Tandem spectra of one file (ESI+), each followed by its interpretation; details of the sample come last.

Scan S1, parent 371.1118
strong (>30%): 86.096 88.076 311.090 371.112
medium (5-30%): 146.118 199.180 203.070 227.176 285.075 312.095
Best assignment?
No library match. No formula scored well. Neutral losses: C2H4O2 to 311.090. By mass alone: 88.076 C4H10NO+, 86.096 C5H12N+. Elutes at 3.2 min.

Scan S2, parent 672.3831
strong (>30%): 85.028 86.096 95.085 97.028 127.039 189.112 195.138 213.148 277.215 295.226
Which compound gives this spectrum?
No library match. No formula scored well. By mass alone: 95.085 C7H11+, 86.096 C5H12N+, 85.028 C4H5O2+. Elutes at 3.3 min.

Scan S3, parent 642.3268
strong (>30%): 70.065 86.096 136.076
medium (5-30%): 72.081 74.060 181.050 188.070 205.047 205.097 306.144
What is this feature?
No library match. No formula scored well. By mass alone: 86.096 C5H12N+, 74.060 C3H8NO+, 72.081 C4H10N+, 70.065 C4H8N+. Elutes at 2.8 min.

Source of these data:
Species: Mus musculus
Acquired on: Q Exactive
Study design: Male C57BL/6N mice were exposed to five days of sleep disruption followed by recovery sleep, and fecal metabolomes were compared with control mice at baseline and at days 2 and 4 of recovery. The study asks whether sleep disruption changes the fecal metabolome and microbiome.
Method: C18 UHPLC, Q Exactive, positive mode
Strain: C57BL/6N
Material: feces
Study: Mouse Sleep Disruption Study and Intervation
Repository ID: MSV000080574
